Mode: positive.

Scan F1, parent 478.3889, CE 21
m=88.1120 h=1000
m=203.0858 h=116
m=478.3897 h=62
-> Tentative composition C29H52NO4+. Eluted at 423 s.
Assigned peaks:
88.1120 C5H14N+
478.3897 C29H52NO4+ (precursor)

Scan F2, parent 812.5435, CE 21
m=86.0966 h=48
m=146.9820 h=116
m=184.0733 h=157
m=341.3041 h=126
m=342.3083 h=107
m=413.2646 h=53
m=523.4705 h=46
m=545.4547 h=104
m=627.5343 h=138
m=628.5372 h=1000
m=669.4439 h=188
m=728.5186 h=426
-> Composition C44H79NO10P+; not identified further. Eluted at 415 s.

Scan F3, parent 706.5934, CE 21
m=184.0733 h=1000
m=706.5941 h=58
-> Composition C39H82N2O6P+; not identified further. Likely class: Sphingolipids. What was isolated is the M+1 isotope of that ion. The spectrum may be mixed. Eluted at 426 s.

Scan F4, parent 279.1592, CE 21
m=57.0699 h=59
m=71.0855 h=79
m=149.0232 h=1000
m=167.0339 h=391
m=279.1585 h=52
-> [M+H]+ of C16H22O4; best candidate, uncertain: MEHP, CCCCC(CC)COC(=O)c1ccccc1C(=O)O. Likely class: Benzene and substituted derivatives. Eluted at 432 s.
Structure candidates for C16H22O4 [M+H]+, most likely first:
MEHP, CCCCC(CC)COC(=O)c1ccccc1C(=O)O 0.67
Octyl hydrogen phthalate, CCCCCCCCOC(=O)c1ccccc1C(=O)O 0.04
not listed 0.29
Assigned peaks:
57.0699 C4H9+
71.0855 C5H11+
149.0232 C8H5O3+
167.0339 C8H7O4+
279.1585 C16H23O4+ (precursor)

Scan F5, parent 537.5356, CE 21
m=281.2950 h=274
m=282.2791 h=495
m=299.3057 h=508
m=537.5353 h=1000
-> Tentatively N-[2-(hexadecanoylamino)ethyl]hexadecanamide, CCCCCCCCCCCCCCCC(=O)NCCNC(=O)CCCCCCCCCCCCCCC or a related isomer (C34H68N2O2, [M+H]+). Likely class: Fatty Acyls. Eluted at 411 s.
Structure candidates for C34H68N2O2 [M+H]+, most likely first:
N-[2-(hexadecanoylamino)ethyl]hexadecanamide, CCCCCCCCCCCCCCCC(=O)NCCNC(=O)CCCCCCCCCCCCCCC 0.39
not listed 0.61
Assigned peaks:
281.2950 C18H37N2+
282.2791 C18H36NO+
299.3057 C18H39N2O+
537.5353 C34H69N2O2+ (precursor)

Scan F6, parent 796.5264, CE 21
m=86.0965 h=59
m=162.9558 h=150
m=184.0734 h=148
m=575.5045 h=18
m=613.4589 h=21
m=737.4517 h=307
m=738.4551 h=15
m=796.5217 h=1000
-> Tentative composition C42H80KNO8P+. Likely class: Glycerophospholipids. Eluted at 432 s.
Assigned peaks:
86.0965 C5H12N+
162.9558 C2H5KO4P+
575.5045 C37H67O4+
737.4517 C39H71KO8P+
796.5217 C42H80KNO8P+ (precursor)

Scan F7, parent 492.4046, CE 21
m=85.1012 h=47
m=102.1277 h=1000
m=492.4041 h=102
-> Tentative composition C30H54NO4+. Eluted at 433 s.
Assigned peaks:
85.1012 C6H13+
102.1277 C6H16N+
492.4041 C30H54NO4+ (precursor)

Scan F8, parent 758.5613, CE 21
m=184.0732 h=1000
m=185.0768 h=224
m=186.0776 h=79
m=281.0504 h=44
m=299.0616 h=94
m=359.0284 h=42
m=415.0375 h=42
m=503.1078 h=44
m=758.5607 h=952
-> Probably PC 34:3, C42H78NO8P, as [M+H]+. What was isolated is the M+2 isotope of that ion. Eluted at 410 s.

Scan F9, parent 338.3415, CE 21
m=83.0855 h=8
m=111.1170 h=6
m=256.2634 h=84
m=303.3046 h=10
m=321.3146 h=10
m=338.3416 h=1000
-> C22H44NO+; most likely C22H43NO as [M+H]+. No structure assigned. Eluted at 430 s.
Structure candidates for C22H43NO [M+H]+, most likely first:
N-cyclohexylhexadecanamide, CCCCCCCCCCCCCCCC(=O)NC1CCCCC1 0.11
not listed 0.89
Assigned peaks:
83.0855 C6H11+
111.1170 C8H15+
256.2634 C16H34NO+
303.3046 C22H39+
321.3146 C22H41O+
338.3416 C22H44NO+ (precursor)

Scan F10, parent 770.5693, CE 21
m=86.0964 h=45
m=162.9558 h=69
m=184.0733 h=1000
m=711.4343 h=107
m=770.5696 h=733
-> Tentative composition C43H81NO8P+. Eluted at 432 s.
Assigned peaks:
86.0964 C5H12N+
184.0733 C5H15NO4P+
770.5696 C43H81NO8P+ (precursor)

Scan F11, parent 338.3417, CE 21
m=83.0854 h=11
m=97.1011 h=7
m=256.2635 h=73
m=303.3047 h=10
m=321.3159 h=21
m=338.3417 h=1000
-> C22H44NO+; most likely C22H43NO as [M+H]+. No structure assigned. Eluted at 418 s.
Structure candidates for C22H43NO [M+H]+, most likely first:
N-cyclohexylhexadecanamide, CCCCCCCCCCCCCCCC(=O)NC1CCCCC1 0.11
not listed 0.89
Assigned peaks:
83.0854 C6H11+
97.1011 C7H13+
256.2635 C16H34NO+
303.3047 C22H39+
321.3159 C22H41O+
338.3417 C22H44NO+ (precursor)

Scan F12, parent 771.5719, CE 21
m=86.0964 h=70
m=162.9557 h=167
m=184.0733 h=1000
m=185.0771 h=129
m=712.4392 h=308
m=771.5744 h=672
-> Tentative composition C43H81NO8P+. Eluted at 427 s.

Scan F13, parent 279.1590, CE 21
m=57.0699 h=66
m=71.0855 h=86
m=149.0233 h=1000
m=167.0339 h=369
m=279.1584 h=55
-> [M+H]+ of C16H22O4; best candidate, uncertain: MEHP, CCCCC(CC)COC(=O)c1ccccc1C(=O)O. Likely class: Benzene and substituted derivatives. Eluted at 413 s.
Structure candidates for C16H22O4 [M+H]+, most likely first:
MEHP, CCCCC(CC)COC(=O)c1ccccc1C(=O)O 0.67
Octyl hydrogen phthalate, CCCCCCCCOC(=O)c1ccccc1C(=O)O 0.04
not listed 0.29
Assigned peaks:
57.0699 C4H9+
71.0855 C5H11+
149.0233 C8H5O3+
167.0339 C8H7O4+
279.1584 C16H23O4+ (precursor)

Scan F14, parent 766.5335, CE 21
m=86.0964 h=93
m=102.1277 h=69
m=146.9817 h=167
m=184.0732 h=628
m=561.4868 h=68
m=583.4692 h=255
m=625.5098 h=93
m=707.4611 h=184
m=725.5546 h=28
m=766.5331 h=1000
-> Tentative composition C41H78NNaO8P+. Another ion of the same compound would help confirm this. Eluted at 417 s.
Assigned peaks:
86.0964 C5H12N+
102.1277 C6H16N+
146.9817 C2H5NaO4P+
707.4611 C38H69NaO8P+
766.5331 C41H78NNaO8P+ (precursor)

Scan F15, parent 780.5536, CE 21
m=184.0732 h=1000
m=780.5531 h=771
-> Probably PC 36:5, C44H78NO8P, as [M+H]+. Eluted at 415 s.
Assigned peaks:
184.0732 C5H15NO4P+
780.5531 C44H79NO8P+ (precursor)

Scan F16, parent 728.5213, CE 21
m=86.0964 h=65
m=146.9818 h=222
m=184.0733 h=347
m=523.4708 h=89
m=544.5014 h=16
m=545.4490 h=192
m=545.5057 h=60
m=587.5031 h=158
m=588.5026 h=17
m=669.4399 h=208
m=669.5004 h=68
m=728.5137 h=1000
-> Neutral losses: C2H8NO4P to 587.5031. No confident formula. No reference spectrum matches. Eluted at 428 s.

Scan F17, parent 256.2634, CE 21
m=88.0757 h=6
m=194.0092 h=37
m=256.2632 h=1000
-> Composition C16H34NO+; not identified further. May be an in-source fragment. Eluted at 420 s.

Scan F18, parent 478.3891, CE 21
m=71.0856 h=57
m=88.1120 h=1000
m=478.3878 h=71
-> Tentative composition C29H52NO4+. Eluted at 431 s.
Assigned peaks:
71.0856 C5H11+
88.1120 C5H14N+
478.3878 C29H52NO4+ (precursor)

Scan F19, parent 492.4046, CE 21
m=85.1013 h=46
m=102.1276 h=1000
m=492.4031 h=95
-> Tentative composition C30H54NO4+. A better scan would help confirm this. Eluted at 424 s.
Assigned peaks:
85.1013 C6H13+
492.4031 C30H54NO4+ (precursor)

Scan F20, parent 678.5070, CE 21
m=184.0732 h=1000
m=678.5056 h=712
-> A weak lead: PC 28:0, C36H72NO8P, [M+H]+. A better scan would help confirm this. Eluted at 412 s.
Assigned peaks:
184.0732 C5H15NO4P+
678.5056 C36H73NO8P+ (precursor)

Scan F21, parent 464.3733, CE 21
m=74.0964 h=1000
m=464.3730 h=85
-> Tentative composition C28H50NO4+. Eluted at 427 s.
Assigned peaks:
74.0964 C4H12N+
464.3730 C28H50NO4+ (precursor)

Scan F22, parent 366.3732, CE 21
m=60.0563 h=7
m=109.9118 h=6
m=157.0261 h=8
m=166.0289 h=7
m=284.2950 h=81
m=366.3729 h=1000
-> Tentative composition C24H48NO+. Eluted at 416 s.
Structure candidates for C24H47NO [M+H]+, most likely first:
N-cyclohexyloctadecanamide, CCCCCCCCCCCCCCCCCC(=O)NC1CCCCC1 0.14
not listed 0.86
Assigned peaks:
284.2950 C18H38NO+
366.3729 C24H48NO+ (precursor)

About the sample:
Source: Homo sapiens; human cytomegalovirus
MS platform: Thermo Orbitrap Exploris 240
Time: 72 hours post infection
Material: cultured primary fibroblast cells
Dose: 100 ug/mL
Treatment: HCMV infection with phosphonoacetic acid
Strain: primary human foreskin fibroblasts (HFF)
Method: positive mode, reversed phase C18
Data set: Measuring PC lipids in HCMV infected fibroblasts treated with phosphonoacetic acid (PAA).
